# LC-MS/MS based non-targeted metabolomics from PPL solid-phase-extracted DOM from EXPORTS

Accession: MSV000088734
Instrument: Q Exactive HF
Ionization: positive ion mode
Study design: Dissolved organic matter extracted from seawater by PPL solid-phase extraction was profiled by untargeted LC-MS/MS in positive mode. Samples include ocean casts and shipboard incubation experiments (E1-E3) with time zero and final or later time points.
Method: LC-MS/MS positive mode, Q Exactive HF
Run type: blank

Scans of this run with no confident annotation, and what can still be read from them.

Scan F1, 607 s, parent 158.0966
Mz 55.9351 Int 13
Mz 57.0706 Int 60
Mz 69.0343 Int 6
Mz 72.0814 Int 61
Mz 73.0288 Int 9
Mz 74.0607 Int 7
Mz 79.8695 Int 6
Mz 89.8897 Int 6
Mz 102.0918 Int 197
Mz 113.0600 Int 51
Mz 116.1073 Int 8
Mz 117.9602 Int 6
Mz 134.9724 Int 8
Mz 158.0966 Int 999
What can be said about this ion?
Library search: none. No confident formula.

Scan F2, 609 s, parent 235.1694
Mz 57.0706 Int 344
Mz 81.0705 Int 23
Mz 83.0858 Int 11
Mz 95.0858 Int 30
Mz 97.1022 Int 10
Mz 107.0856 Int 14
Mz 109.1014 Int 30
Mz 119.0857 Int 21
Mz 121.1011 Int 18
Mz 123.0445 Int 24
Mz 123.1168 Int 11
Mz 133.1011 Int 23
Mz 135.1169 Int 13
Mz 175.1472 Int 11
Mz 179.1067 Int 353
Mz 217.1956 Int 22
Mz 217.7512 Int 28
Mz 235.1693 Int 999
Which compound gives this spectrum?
Likely 3,5-Ditert-butyl-4-hydroxybenzaldehyde, CC(C)(C)c1cc(C=O)cc(C(C)(C)C)c1O (C15H22O2, [M+H]+).
Chance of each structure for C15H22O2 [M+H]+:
3,5-Ditert-butyl-4-hydroxybenzaldehyde, CC(C)(C)c1cc(C=O)cc(C(C)(C)C)c1O, p=85%
3,5-Di-tert-butylsalicylaldehyde, CC(C)(C)c1cc(C=O)c(O)c(C(C)(C)C)c1, p=6%
none of these, p=9%
Assigned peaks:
m/z 57.0706 C4H9+ from *C(C)(C)C
m/z 81.0705 C6H9+ loss of C9H14O2
m/z 95.0858 C7H11+ loss of C8H12O2
m/z 107.0856 C8H11+ loss of C7H12O2
m/z 109.1014 C8H13+ loss of C7H10O2
m/z 119.0857 C9H11+ loss of C6H12O2
m/z 121.1011 C9H13+ loss of C6H10O2
m/z 123.0445 C7H7O2+ loss of C8H16
m/z 133.1011 C10H13+ loss of C5H10O2
m/z 179.1067 C11H15O2+ from *c1cc(C=O)cc(C(C)(C)C)c1O
m/z 235.1693 C15H23O2+ (precursor)

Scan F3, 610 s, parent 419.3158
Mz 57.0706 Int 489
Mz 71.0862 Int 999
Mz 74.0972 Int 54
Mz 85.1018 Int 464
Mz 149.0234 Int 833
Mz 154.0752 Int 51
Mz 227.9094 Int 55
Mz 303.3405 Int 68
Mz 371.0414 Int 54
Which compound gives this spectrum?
Likely formula C26H42O4 ([M+H]+, ion C26H43O4+).
Chance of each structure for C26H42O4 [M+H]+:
Diisononyl phthalate, CC(C)CCCCCCOC(=O)c1ccccc1C(=O)OCCCCCCC(C)C, p=30%
Bis(3,5,5-trimethylhexyl) phthalate, CC(CCOC(=O)c1ccccc1C(=O)OCCC(C)CC(C)(C)C)CC(C)(C)C, p=5%
bis(2,4-dimethylheptyl) benzene-1,2-dicarboxylate, CCCC(C)CC(C)COC(=O)c1ccccc1C(=O)OCC(C)CC(C)CCC, p=3%
none of these, p=62%
Assigned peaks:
m/z 57.0706 C4H9+
m/z 71.0862 C5H11+
m/z 85.1018 C6H13+
m/z 149.0234 C8H5O3+

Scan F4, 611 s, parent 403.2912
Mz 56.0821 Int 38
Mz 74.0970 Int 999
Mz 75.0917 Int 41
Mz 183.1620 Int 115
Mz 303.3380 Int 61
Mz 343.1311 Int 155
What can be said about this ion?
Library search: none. Formula candidates: C19H39N4O5+ (score 0.18, explains 65%). Low-mass fragments fit 74.0970 C4H12N+.

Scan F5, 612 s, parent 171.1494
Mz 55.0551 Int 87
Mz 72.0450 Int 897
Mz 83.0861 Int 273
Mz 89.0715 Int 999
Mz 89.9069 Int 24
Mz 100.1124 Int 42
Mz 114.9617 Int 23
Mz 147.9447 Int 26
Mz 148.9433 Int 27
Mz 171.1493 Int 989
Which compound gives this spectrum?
Likely formula C9H18N2O ([M+H]+, ion C9H19N2O+).
Chance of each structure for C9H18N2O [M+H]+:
3-Cyclohexyl-1,1-dimethylurea, CN(C)C(=O)NC1CCCCC1, p=14%
none of these, p=86%
Assigned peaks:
m/z 55.0551 C4H7+ loss of C5H12N2O
m/z 72.0450 C3H6NO+ loss of C6H13N
m/z 83.0861 C6H11+ loss of C3H8N2O
m/z 89.0715 C3H9N2O+ loss of C6H10
m/z 100.1124 C6H14N+ loss of C3H5NO
m/z 171.1493 C9H19N2O+ (precursor)

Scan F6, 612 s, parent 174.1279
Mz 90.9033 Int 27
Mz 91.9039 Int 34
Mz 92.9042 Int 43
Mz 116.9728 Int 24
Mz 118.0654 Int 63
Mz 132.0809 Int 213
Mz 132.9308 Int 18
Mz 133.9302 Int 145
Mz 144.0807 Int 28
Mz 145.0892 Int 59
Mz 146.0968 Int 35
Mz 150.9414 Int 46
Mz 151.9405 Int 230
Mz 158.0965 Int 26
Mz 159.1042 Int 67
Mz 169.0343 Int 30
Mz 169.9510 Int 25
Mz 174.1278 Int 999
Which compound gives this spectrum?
The ion is C12H16N+.

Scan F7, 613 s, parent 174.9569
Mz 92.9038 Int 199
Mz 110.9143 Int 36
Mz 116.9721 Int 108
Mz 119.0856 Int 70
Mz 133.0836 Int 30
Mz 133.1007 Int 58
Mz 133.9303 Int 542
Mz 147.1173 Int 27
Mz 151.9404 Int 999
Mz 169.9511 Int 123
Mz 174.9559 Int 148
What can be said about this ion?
Likely inorganic or metal-containing ion.

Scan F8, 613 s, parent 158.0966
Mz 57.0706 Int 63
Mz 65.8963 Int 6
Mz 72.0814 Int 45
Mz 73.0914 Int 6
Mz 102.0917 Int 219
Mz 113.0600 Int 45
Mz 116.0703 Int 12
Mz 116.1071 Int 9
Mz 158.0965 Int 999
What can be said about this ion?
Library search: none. No confident formula.

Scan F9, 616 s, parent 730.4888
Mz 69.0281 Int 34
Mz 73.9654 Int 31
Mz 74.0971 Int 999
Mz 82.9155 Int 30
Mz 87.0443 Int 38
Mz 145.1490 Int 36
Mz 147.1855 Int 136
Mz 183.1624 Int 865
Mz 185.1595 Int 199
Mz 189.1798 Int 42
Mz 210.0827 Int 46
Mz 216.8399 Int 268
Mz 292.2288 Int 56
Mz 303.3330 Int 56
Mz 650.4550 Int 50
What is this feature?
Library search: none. Formula candidates: C42H68NO9+ (score 0.50, explains 49%). Low-mass fragments fit 74.0971 C4H12N+.

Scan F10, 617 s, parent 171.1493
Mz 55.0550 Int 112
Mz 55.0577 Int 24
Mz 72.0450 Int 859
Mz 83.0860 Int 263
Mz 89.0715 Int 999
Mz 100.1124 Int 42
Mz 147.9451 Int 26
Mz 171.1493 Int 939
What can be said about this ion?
Likely formula C9H18N2O ([M+H]+, ion C9H19N2O+).
Chance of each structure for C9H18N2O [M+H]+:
3-Cyclohexyl-1,1-dimethylurea, CN(C)C(=O)NC1CCCCC1, p=14%
none of these, p=86%
Assigned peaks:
m/z 55.0550 C4H7+ loss of C5H12N2O
m/z 72.0450 C3H6NO+ loss of C6H13N
m/z 83.0860 C6H11+ loss of C3H8N2O
m/z 89.0715 C3H9N2O+ loss of C6H10
m/z 100.1124 C6H14N+ loss of C3H5NO
m/z 171.1493 C9H19N2O+ (precursor)

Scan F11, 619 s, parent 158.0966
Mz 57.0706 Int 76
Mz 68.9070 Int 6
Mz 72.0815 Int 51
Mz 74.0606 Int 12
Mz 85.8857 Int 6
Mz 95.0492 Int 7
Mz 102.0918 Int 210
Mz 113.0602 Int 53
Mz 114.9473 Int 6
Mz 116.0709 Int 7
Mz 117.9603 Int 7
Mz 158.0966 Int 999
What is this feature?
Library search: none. No confident formula.

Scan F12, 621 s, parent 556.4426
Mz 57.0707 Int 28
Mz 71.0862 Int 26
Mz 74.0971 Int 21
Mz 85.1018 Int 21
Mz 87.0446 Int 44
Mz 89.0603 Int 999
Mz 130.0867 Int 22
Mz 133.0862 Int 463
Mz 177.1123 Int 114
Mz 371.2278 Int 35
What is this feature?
[M+NH4]+ of C28H58O9; probably Octaethylene glycol monododecyl ether, CCCCCCCCCCCCOCCOCCOCCOCCOCCOCCOCCOCCO or a near isomer.
Chance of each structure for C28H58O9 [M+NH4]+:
Octaethylene glycol monododecyl ether, CCCCCCCCCCCCOCCOCCOCCOCCOCCOCCOCCOCCO, p=71%
none of these, p=29%
Assigned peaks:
m/z 87.0446 C4H7O2+
m/z 89.0603 C4H9O2+
m/z 133.0862 C6H13O3+
m/z 177.1123 C8H17O4+

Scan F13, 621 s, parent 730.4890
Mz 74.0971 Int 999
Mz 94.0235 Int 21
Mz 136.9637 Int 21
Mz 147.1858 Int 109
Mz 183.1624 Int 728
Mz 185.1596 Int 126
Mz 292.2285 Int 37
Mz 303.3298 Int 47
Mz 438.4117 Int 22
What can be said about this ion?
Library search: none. Formula candidates: C42H68NO9+ (score 0.60, explains 56%). The first would be C42H67NO9 as [M+H]+. Low-mass fragments fit 74.0971 C4H12N+.

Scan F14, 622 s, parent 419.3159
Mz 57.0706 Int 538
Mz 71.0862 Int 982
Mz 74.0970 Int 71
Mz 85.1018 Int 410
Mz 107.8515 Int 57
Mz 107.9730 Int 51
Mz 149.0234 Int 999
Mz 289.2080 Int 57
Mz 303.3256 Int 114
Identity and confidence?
Likely formula C26H42O4 ([M+H]+, ion C26H43O4+).
Chance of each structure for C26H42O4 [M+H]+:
Diisononyl phthalate, CC(C)CCCCCCOC(=O)c1ccccc1C(=O)OCCCCCCC(C)C, p=30%
Bis(3,5,5-trimethylhexyl) phthalate, CC(CCOC(=O)c1ccccc1C(=O)OCCC(C)CC(C)(C)C)CC(C)(C)C, p=5%
bis(2,4-dimethylheptyl) benzene-1,2-dicarboxylate, CCCC(C)CC(C)COC(=O)c1ccccc1C(=O)OCC(C)CC(C)CCC, p=3%
none of these, p=62%
Assigned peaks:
m/z 57.0706 C4H9+
m/z 71.0862 C5H11+
m/z 85.1018 C6H13+
m/z 149.0234 C8H5O3+

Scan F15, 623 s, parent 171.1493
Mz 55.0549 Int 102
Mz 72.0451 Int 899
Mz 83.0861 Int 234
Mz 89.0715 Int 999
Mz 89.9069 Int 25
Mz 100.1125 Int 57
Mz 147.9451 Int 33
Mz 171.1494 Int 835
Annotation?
Likely formula C9H18N2O ([M+H]+, ion C9H19N2O+).
Chance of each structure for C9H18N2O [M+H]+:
3-Cyclohexyl-1,1-dimethylurea, CN(C)C(=O)NC1CCCCC1, p=14%
none of these, p=86%
Assigned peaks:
m/z 55.0549 C4H7+ loss of C5H12N2O
m/z 72.0451 C3H6NO+ loss of C6H13N
m/z 83.0861 C6H11+ loss of C3H8N2O
m/z 89.0715 C3H9N2O+ loss of C6H10
m/z 100.1125 C6H14N+ loss of C3H5NO
m/z 171.1494 C9H19N2O+ (precursor)

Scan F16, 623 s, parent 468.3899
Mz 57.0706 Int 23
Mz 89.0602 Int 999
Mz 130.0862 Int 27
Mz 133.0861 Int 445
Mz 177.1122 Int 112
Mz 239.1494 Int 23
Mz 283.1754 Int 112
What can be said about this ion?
Likely formula C24H50O7 ([M+NH4]+, ion C24H54NO7+).
Chance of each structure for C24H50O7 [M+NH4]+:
Hexaethylene glycol monododecyl ether, CCCCCCCCCCCCOCCOCCOCCOCCOCCOCCO, p=38%
CCCCCCCCCCC(C)OCCOCCOCCOCCOCCOCCO (in silico), p=5%
none of these, p=57%
Assigned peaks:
m/z 283.1754 C12H27O7+ loss of C12H27N

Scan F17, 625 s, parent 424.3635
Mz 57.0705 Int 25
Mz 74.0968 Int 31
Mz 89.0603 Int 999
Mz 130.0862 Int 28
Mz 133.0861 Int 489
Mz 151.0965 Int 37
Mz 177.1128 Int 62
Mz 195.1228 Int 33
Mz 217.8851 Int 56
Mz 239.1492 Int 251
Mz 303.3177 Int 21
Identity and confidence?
[M+NH4]+ of C22H46O6; probably Laureth-5, CCCCCCCCCCCCOCCOCCOCCOCCOCCO or a near isomer.
Chance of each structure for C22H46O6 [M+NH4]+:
Laureth-5, CCCCCCCCCCCCOCCOCCOCCOCCOCCO, p=48%
CCCCCCCCCCC(C)OCCOCCOCCOCCOCCO, p=17%
CCCCCCCCCC(CC)OCCOCCOCCOCCOCCO, p=9%
CCCCCCCC(CCCC)OCCOCCOCCOCCOCCO, p=4%
none of these, p=22%
Assigned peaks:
m/z 239.1492 C10H23O6+ loss of C12H27N

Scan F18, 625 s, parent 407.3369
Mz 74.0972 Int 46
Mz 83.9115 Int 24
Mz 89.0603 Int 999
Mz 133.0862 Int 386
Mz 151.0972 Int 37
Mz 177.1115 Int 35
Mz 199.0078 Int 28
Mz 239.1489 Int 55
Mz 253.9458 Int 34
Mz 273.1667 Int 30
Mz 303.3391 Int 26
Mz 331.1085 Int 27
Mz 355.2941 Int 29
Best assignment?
[M+H]+ of C22H46O6; probably Laureth-5, CCCCCCCCCCCCOCCOCCOCCOCCOCCO or a near isomer.
Chance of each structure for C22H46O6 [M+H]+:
Laureth-5, CCCCCCCCCCCCOCCOCCOCCOCCOCCO, p=71%
CCCCCCCCC(C)CCOCCOCCOCCOCCOCCO, p=4%
CCCCCCC(C)CCCCOCCOCCOCCOCCOCCO, p=3%
none of these, p=22%
Assigned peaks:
m/z 239.1489 C10H23O6+ loss of C12H24

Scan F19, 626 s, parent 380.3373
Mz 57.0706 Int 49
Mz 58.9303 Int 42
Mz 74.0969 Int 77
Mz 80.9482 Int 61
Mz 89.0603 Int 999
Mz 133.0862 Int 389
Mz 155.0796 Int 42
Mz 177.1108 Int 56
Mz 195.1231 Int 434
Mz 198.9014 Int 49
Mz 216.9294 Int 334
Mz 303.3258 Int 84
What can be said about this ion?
Tentatively 3,6,9,12-Tetraoxatetracosan-1-ol, CCCCCCCCCCCCOCCOCCOCCOCCO or a related isomer (C20H42O5, [M+NH4]+).
Chance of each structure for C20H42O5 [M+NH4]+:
3,6,9,12-Tetraoxatetracosan-1-ol, CCCCCCCCCCCCOCCOCCOCCOCCO, p=66%
2-[2-[2-(2-dodecan-2-yloxyethoxy)ethoxy]ethoxy]ethanol, CCCCCCCCCCC(C)OCCOCCOCCOCCO, p=9%
2-[2-[2-(2-dodecan-3-yloxyethoxy)ethoxy]ethoxy]ethanol, CCCCCCCCCC(CC)OCCOCCOCCOCCO, p=6%
none of these, p=19%
Assigned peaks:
m/z 57.0706 C4H9+
m/z 195.1231 C8H19O5+ loss of C12H27N

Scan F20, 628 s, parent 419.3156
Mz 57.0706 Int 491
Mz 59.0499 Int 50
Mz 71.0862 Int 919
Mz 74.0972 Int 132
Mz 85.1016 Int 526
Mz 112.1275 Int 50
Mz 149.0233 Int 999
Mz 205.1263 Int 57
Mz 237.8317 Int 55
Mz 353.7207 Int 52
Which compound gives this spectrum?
Likely formula C26H42O4 ([M+H]+, ion C26H43O4+).
Chance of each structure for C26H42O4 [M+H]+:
Diisononyl phthalate, CC(C)CCCCCCOC(=O)c1ccccc1C(=O)OCCCCCCC(C)C, p=30%
Bis(3,5,5-trimethylhexyl) phthalate, CC(CCOC(=O)c1ccccc1C(=O)OCCC(C)CC(C)(C)C)CC(C)(C)C, p=5%
bis(2,4-dimethylheptyl) benzene-1,2-dicarboxylate, CCCC(C)CC(C)COC(=O)c1ccccc1C(=O)OCC(C)CC(C)CCC, p=3%
none of these, p=62%
Assigned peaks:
m/z 57.0706 C4H9+
m/z 59.0499 C3H7O+
m/z 71.0862 C5H11+
m/z 85.1016 C6H13+
m/z 149.0233 C8H5O3+

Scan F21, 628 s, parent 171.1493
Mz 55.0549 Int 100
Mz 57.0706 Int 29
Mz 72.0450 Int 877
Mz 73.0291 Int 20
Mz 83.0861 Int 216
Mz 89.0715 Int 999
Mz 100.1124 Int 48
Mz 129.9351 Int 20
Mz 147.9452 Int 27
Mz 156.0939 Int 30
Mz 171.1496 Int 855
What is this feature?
Likely formula C9H18N2O ([M+H]+, ion C9H19N2O+).
Chance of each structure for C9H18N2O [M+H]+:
3-Cyclohexyl-1,1-dimethylurea, CN(C)C(=O)NC1CCCCC1, p=14%
none of these, p=86%
Assigned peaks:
m/z 55.0549 C4H7+ loss of C5H12N2O
m/z 72.0450 C3H6NO+ loss of C6H13N
m/z 83.0861 C6H11+ loss of C3H8N2O
m/z 89.0715 C3H9N2O+ loss of C6H10
m/z 100.1124 C6H14N+ loss of C3H5NO
m/z 171.1496 C9H19N2O+ (precursor)

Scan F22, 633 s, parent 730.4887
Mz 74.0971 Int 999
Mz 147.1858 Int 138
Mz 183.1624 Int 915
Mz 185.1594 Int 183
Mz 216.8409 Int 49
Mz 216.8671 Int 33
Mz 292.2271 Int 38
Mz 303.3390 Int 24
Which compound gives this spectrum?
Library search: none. Formula candidates: C42H68NO9+ (score 0.54, explains 55%). The first would be C42H67NO9 as [M+H]+. Low-mass fragments fit 74.0971 C4H12N+.

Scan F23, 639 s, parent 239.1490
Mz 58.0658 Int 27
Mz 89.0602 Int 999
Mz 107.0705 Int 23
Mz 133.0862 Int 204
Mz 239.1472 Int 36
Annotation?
Likely pentaethylene glycol, OCCOCCOCCOCCOCCO (C10H22O6, [M+H]+). Likely class: Organooxygen compounds.
Chance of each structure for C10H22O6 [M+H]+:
pentaethylene glycol, OCCOCCOCCOCCOCCO, p=89%
none of these, p=11%
Assigned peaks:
m/z 89.0602 C4H9O2+ from *CCOCCO
m/z 133.0862 C6H13O3+ from *CCOCCOCCO
m/z 239.1472 C10H23O6+ (precursor)

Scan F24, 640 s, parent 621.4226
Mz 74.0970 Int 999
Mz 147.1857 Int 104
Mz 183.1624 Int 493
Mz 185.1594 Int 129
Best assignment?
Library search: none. Formula candidates: C33H57N4O7+ (score 0.11, explains 71%). Low-mass fragments fit 74.0970 C4H12N+.

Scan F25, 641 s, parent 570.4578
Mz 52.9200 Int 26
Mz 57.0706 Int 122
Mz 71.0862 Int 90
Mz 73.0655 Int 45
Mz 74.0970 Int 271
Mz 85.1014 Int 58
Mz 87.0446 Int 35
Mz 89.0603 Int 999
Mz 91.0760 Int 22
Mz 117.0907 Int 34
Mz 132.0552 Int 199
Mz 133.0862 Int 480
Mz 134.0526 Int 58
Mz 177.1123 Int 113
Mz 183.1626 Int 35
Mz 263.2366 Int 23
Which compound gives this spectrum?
Best ion formula, uncertain: C29H64NO9+. Likely class: Organooxygen compounds.
Assigned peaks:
m/z 57.0706 C4H9+
m/z 71.0862 C5H11+
m/z 73.0655 C4H9O+
m/z 85.1014 C6H13+
m/z 89.0603 C4H9O2+
m/z 133.0862 C6H13O3+
m/z 177.1123 C8H17O4+
